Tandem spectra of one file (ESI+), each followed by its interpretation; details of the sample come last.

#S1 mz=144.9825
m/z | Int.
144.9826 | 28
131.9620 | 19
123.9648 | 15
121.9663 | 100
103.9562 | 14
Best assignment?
Likely inorganic or metal-containing ion. RT = 10.0 min

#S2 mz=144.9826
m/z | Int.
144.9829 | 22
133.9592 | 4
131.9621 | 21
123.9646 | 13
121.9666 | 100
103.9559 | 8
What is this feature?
Likely inorganic or metal-containing ion. RT = 10.0 min

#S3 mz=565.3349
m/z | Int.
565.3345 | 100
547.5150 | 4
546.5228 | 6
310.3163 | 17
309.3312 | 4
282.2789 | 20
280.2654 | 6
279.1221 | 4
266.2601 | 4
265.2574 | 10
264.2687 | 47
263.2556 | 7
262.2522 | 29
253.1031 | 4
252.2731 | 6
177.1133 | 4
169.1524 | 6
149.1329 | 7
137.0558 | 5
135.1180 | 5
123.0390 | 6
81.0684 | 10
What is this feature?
Low-mass fragments fit 149.1329 C11H17+. RT = 9.9 min

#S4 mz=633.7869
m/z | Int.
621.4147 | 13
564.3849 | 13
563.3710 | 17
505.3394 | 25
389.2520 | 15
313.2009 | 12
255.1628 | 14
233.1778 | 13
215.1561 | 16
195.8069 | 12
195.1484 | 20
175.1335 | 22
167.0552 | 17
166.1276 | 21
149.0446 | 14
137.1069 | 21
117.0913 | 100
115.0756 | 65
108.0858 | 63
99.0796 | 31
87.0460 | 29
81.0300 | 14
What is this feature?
Low-mass fragments fit 137.1069 C8H13N2+, 117.0913 C6H13O2+, 115.0756 C6H11O2+. RT = 9.8 min

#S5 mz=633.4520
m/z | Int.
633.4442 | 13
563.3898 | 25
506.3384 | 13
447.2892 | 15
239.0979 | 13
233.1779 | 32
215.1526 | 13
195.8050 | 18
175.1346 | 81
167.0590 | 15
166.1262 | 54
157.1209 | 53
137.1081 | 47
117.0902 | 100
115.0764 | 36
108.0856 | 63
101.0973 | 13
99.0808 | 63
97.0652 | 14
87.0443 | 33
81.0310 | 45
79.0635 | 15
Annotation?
Low-mass fragments fit 137.1081 C8H13N2+, 99.0808 C6H11O+, 97.0652 C6H9O+, 87.0443 C4H7O2+. RT = 9.8 min

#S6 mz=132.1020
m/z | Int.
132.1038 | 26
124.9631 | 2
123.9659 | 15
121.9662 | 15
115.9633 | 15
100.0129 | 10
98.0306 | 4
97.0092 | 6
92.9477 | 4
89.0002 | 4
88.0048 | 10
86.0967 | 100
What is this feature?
[M+H]+ of C6H13NO2; a weak lead is Leucine, CC(C)CC(N)C(=O)O or something close to it. RT = 10.0 min.
Peaks:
  86.0967 C5H12N+ (CH2O2 lost)
Possible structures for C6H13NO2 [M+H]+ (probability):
  Leucine, CC(C)CC(N)C(=O)O (0.68)
  Isoleucine, CCC(C)C(N)C(=O)O (0.06)
  none of these (0.26)

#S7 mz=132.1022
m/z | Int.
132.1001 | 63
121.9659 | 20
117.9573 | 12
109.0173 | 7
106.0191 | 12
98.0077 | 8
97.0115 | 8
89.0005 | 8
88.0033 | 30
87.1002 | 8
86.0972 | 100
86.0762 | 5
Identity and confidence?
Mass differences fit CH2O2 to 86.0972. Low-mass fragments fit 86.0972 C5H12N+. Often a marker: 86.0972 (leucine or isoleucine immonium); isomers are possible. Candidate ion formulas, none certain: C6H14NO2+ 0.13. RT = 9.9 min

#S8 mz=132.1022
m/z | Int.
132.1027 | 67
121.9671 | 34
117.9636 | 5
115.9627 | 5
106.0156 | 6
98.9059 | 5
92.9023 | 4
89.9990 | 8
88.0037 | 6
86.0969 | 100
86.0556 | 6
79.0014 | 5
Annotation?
[M+H]+ of C6H13NO2; a weak lead is Leucine, CC(C)CC(N)C(=O)O or something close to it. Likely class: Carboxylic acids and derivatives. RT = 10.0 min.
Peaks:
  86.0969 C5H12N+ (CH2O2 lost)
  132.1027 C6H14NO2+ precursor
Possible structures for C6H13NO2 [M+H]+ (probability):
  Leucine, CC(C)CC(N)C(=O)O (0.67)
  Isoleucine, CCC(C)C(N)C(=O)O (0.06)
  none of these (0.27)

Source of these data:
Organism: Homo sapiens
Instrument: maXis
Preparation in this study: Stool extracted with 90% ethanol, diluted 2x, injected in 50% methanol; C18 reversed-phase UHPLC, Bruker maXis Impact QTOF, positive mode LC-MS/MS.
Clinical group: rotavirus vaccine responder
Cesarean delivery: No
Treatment: antibiotic use: <6 months
Material: stool
Extract: 90% ethanol
Study: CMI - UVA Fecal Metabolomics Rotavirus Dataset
